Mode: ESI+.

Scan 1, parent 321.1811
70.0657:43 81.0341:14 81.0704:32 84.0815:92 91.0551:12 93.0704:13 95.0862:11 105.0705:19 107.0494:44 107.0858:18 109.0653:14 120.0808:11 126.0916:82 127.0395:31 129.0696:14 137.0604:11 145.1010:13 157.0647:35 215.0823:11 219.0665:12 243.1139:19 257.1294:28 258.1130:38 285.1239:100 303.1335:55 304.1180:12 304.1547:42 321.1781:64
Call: Precursor loses NH3 to 304.1547. Small ions: 137.0604 C8H9O2+, 127.0395 C6H7O3+, 126.0916 C7H12NO+, 120.0808 C8H10N+, 109.0653 C7H9O+, 107.0858 C8H11+, 107.0494 C7H7O+, 105.0705 C8H9+, 95.0862 C7H11+, 93.0704 C7H9+, 91.0551 C7H7+, 84.0815 C5H10N+, 81.0704 C6H9+, 81.0341 C5H5O+, 70.0657 C4H8N+. Commonly read as 84.0815 (lysine or pipecolate immonium), 70.0657 (proline immonium), though other structures fit. It comes off at 10.7 min.

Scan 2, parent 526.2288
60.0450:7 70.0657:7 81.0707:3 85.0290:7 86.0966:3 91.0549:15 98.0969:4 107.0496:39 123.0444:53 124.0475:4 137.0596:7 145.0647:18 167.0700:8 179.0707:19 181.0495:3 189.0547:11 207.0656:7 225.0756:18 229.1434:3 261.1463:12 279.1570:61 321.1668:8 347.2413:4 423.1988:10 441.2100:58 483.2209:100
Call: Tentative composition C25H36NO11+. Another ion of the same compound would help confirm this. It comes off at 11.2 min.

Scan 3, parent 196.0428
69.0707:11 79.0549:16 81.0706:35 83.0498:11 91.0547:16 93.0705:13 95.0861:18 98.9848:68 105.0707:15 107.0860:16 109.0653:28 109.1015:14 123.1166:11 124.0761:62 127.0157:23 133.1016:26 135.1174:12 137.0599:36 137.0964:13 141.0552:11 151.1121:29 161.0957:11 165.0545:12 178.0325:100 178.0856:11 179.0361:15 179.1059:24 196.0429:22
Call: Tentative composition C9H10NO2S+. It comes off at 11.1 min.
Assigned peaks: 79.0549 = C6H7+ | 81.0706 = C6H9+ | 83.0498 = C5H7O+ | 91.0547 = C7H7+ | 93.0705 = C7H9+ | 105.0707 = C8H9+ (loss of CHNO2S) | 109.0653 = C7H9O+ (loss of C2HNOS) | 124.0761 = C7H10NO+ (loss of C2OS) | 137.0599 = C8H9O2+ (loss of CHNS) | 178.0325 = C9H8NOS+ (loss of H2O) | 196.0429 = precursor

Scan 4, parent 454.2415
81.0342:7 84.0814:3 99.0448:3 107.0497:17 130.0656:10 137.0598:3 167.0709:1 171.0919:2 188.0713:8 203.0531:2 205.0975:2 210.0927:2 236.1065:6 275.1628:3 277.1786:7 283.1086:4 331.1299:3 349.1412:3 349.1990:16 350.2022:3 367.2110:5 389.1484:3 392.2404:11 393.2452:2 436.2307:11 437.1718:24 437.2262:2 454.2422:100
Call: C21H37NNaO8+; most likely C21H37NO8 as [M+Na]+. No structure assigned. It comes off at 10.7 min.
Assigned peaks: 81.0342 = C5H5O+ | 84.0814 = C5H10N+ | 99.0448 = C5H7O2+ | 107.0497 = C7H7O+ | 130.0656 = C9H8N+ | 137.0598 = C8H9O2+ | 167.0709 = C9H11O3+ | 188.0713 = C11H10NO2+ | 203.0531 = C6H12NaO6+ | 210.0927 = C14H12NO+ | 275.1628 = C15H24NaO3+ | 277.1786 = C15H26NaO3+ | 349.1990 = C18H30NaO5+ | 367.2110 = C18H32NaO6+ (loss of C3H5NO2) | 454.2422 = precursor

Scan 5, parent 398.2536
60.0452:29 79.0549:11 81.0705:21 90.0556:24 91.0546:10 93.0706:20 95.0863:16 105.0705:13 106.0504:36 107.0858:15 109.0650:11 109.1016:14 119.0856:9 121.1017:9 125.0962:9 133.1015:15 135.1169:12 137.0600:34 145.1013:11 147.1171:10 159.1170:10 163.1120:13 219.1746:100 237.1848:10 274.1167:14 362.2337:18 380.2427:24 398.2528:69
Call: Precursor loses 2 H2O to 362.2337. Small ions: 163.1120 C11H15O+, 147.1171 C11H15+, 145.1013 C11H13+, 135.1169 C10H15+, 133.1015 C10H13+, 125.0962 C8H13O+, 121.1017 C9H13+, 119.0856 C9H11+, 109.1016 C8H13+, 109.0650 C7H9O+, 107.0858 C8H11+, 106.0504 C3H8NO3+, 105.0705 C8H9+, 95.0863 C7H11+, 93.0706 C7H9+, 91.0546 C7H7+, 90.0556 C3H8NO2+, 81.0705 C6H9+, 79.0549 C6H7+. It comes off at 11.9 min.

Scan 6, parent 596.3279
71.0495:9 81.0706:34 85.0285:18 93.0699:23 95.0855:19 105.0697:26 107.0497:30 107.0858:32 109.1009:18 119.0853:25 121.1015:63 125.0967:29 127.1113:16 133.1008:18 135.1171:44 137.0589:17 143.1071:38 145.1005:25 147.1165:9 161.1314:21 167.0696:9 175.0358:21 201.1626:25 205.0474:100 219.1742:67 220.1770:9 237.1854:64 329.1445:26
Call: C27H50NO13+; most likely C27H46O13 as [M+NH4]+. No structure assigned. It comes off at 11.1 min.
Assigned peaks: 71.0495 = C4H7O+ | 81.0706 = C6H9+ | 85.0285 = C4H5O2+ | 93.0699 = C7H9+ | 95.0855 = C7H11+ | 105.0697 = C8H9+ | 107.0497 = C7H7O+ | 107.0858 = C8H11+ | 109.1009 = C8H13+ | 119.0853 = C9H11+ | 121.1015 = C9H13+ | 125.0967 = C8H13O+ | 127.1113 = C8H15O+ | 133.1008 = C10H13+ | 135.1171 = C10H15+ | 143.1071 = C8H15O2+ | 147.1165 = C11H15+ | 237.1854 = C15H25O2+

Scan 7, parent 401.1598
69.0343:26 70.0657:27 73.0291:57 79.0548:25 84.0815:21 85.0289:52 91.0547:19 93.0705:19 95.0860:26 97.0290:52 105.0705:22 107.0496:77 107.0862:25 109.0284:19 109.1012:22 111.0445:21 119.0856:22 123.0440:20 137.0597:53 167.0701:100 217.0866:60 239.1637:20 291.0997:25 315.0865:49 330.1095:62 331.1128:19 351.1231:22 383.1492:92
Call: Small ions: 119.0856 C9H11+, 111.0445 C6H7O2+, 109.1012 C8H13+, 109.0284 C6H5O2+, 107.0862 C8H11+, 107.0496 C7H7O+, 105.0705 C8H9+, 97.0290 C5H5O2+, 95.0860 C7H11+, 93.0705 C7H9+, 91.0547 C7H7+, 85.0289 C4H5O2+, 84.0815 C5H10N+, 79.0548 C6H7+, 73.0291 C3H5O2+, 70.0657 C4H8N+, 69.0343 C4H5O+. Commonly read as 91.0547 (benzyl or tropylium), 84.0815 (lysine or pipecolate immonium), 70.0657 (proline immonium), though other structures fit. It comes off at 10.8 min.

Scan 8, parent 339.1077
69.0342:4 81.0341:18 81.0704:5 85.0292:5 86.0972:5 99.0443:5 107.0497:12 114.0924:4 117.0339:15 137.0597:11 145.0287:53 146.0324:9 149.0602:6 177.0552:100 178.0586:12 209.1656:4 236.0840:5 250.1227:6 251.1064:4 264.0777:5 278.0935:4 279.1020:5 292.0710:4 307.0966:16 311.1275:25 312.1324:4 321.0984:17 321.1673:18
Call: Tentative composition C16H19O8+. The call may need more than this one scan. It comes off at 10.9 min.
Assigned peaks: 69.0342 = C4H5O+ | 81.0341 = C5H5O+ | 81.0704 = C6H9+ | 85.0292 = C4H5O2+ | 99.0443 = C5H7O2+ | 107.0497 = C7H7O+ | 117.0339 = C8H5O+ | 137.0597 = C8H9O2+ | 145.0287 = C9H5O2+ | 149.0602 = C9H9O2+ | 177.0552 = C10H9O3+ | 321.0984 = C16H17O7+ (loss of H2O)

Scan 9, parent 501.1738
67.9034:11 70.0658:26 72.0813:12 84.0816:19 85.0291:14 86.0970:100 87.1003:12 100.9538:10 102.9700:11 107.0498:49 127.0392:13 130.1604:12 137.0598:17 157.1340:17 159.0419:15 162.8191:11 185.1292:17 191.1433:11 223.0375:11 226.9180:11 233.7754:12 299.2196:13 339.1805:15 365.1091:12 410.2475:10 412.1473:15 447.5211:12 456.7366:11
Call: Small ions: 157.1340 C8H17N2O+, 127.0392 C6H7O3+, 107.0498 C7H7O+, 86.0970 C5H12N+, 85.0291 C4H5O2+, 84.0816 C5H10N+, 72.0813 C4H10N+, 70.0658 C4H8N+. Commonly read as 86.0970 (leucine or isoleucine immonium), 84.0816 (lysine or pipecolate immonium), 70.0658 (proline immonium), though other structures fit. It comes off at 11.6 min.

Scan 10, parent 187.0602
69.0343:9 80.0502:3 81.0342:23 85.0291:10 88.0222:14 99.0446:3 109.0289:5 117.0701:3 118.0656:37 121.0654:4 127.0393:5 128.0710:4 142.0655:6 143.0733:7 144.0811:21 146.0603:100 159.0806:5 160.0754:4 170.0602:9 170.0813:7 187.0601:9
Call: Ion formula C8H11O5+; adduct and structure open. A better scan would help confirm this. Some main peaks are unassigned, so the spectrum may be mixed. It comes off at 11.3 min.

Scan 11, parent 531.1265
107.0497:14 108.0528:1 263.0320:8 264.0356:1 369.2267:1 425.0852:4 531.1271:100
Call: Tentative formulas, best first: C23H28ClO12+, score 0.13. Small ions: 107.0497 C7H7O+. It comes off at 11.3 min.

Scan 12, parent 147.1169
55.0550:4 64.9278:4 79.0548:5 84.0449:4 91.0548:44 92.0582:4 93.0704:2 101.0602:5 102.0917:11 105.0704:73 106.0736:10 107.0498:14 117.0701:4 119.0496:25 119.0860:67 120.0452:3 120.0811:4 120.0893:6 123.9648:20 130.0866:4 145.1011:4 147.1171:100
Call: Ion formula C11H15+; adduct and structure open. A better scan would help confirm this. It comes off at 11.5 min.
Assigned peaks: 55.0550 = C4H7+ (loss of C7H8) | 79.0548 = C6H7+ (loss of C5H8) | 91.0548 = C7H7+ (loss of C4H8) | 105.0704 = C8H9+ (loss of C3H6) | 117.0701 = C9H9+ (loss of C2H6) | 119.0860 = C9H11+ (loss of C2H4) | 147.1171 = precursor

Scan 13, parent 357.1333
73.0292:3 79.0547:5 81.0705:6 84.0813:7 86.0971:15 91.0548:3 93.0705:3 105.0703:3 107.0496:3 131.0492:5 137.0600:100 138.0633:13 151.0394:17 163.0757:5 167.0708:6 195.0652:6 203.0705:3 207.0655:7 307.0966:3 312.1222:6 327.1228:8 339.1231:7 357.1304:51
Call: Tentative formulas, best first: C12H25N2O8S+, score 0.09. Small ions: 131.0492 C9H7O+, 86.0971 C5H12N+, 84.0813 C5H10N+, 81.0705 C6H9+, 79.0547 C6H7+. Commonly read as 86.0971 (leucine or isoleucine immonium), though other structures fit. It comes off at 11.6 min.

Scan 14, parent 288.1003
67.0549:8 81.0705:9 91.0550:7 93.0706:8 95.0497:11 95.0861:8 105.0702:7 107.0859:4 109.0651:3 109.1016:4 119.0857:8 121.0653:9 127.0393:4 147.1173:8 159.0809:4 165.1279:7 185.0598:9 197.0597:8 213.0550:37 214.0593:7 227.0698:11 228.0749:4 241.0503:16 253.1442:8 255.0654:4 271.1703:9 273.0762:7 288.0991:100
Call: Small ions: 165.1279 C11H17O+, 147.1173 C11H15+, 127.0393 C6H7O3+, 121.0653 C8H9O+, 119.0857 C9H11+, 109.1016 C8H13+, 109.0651 C7H9O+, 107.0859 C8H11+, 105.0702 C8H9+, 95.0861 C7H11+, 95.0497 C6H7O+, 93.0706 C7H9+, 91.0550 C7H7+, 81.0705 C6H9+, 67.0549 C5H7+. Commonly read as 91.0550 (benzyl or tropylium), though other structures fit. It comes off at 11.2 min.

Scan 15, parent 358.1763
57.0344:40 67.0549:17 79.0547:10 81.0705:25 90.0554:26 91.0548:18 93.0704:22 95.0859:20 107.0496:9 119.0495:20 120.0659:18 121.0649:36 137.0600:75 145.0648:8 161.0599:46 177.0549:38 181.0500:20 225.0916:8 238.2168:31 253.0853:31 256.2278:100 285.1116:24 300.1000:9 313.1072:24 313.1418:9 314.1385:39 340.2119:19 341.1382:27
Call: Small ions: 121.0649 C8H9O+, 120.0659 C4H10NO3+, 107.0496 C7H7O+, 95.0859 C7H11+, 93.0704 C7H9+, 91.0548 C7H7+, 90.0554 C3H8NO2+, 81.0705 C6H9+, 79.0547 C6H7+, 67.0549 C5H7+. Commonly read as 91.0548 (benzyl or tropylium), though other structures fit. It comes off at 11.8 min.

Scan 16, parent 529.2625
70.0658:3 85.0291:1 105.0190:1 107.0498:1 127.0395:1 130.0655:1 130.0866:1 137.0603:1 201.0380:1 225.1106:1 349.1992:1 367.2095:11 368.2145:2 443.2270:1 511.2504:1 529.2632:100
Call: Small ions: 137.0603 C8H9O2+, 130.0655 C9H8N+, 107.0498 C7H7O+, 85.0291 C4H5O2+, 70.0658 C4H8N+. Commonly read as 70.0658 (proline immonium), though other structures fit. It comes off at 11.8 min.

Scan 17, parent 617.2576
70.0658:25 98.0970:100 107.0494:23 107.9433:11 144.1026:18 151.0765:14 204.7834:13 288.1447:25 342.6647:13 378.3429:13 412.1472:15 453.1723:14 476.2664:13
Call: Small ions: 144.1026 C7H14NO2+, 107.0494 C7H7O+, 98.0970 C6H12N+, 70.0658 C4H8N+. Commonly read as 70.0658 (proline immonium), though other structures fit. It comes off at 11.1 min.

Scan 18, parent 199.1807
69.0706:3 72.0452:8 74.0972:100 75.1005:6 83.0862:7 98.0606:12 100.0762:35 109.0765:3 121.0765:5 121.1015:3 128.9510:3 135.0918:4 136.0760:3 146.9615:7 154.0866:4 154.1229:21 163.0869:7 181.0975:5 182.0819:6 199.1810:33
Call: C11H23N2O+; most likely C11H22N2O as [M+H]+. No structure assigned. Class: Organic carbonic acids and derivatives. It comes off at 11.0 min.
Assigned peaks: 72.0452 = C3H6NO+ | 74.0972 = C4H12N+ | 83.0862 = C6H11+ | 98.0606 = C5H8NO+ | 100.0762 = C5H10NO+ (loss of C6H13N) | 154.1229 = C9H16NO+ (loss of C2H7N) | 199.1810 = precursor
Possible structures for C11H22N2O [M+H]+ (probability): 3-cyclohexyl-1,1-diethylurea, CCN(CC)C(=O)NC1CCCCC1 0.20 | other 0.80

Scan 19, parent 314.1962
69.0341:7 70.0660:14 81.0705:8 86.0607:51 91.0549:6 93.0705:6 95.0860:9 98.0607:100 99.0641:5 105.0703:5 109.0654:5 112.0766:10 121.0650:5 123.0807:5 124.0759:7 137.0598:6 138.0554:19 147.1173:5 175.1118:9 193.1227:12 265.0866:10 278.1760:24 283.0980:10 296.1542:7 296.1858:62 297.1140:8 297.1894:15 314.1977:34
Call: C16H28NO5+; most likely C16H27NO5 as [M+H]+. No structure assigned. It comes off at 11.6 min.
Assigned peaks: 69.0341 = C4H5O+ | 70.0660 = C4H8N+ | 81.0705 = C6H9+ | 86.0607 = C4H8NO+ | 91.0549 = C7H7+ | 93.0705 = C7H9+ | 95.0860 = C7H11+ | 98.0607 = C5H8NO+ | 105.0703 = C8H9+ | 109.0654 = C7H9O+ | 112.0766 = C6H10NO+ | 121.0650 = C8H9O+ | 123.0807 = C8H11O+ | 124.0759 = C7H10NO+ | 137.0598 = C8H9O2+ | 138.0554 = C7H8NO2+ | 147.1173 = C11H15+ | 193.1227 = C12H17O2+ | 278.1760 = C16H24NO3+ (loss of 2 H2O) | 314.1977 = precursor

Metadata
Organism or sample type: Cyrtopodium glutiniferum
Mass spectrometer: Q Exactive Plus
Preparation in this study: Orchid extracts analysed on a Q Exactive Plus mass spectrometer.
Data set: Cyrtopodium glutiniferum Atlantic Forest
Repository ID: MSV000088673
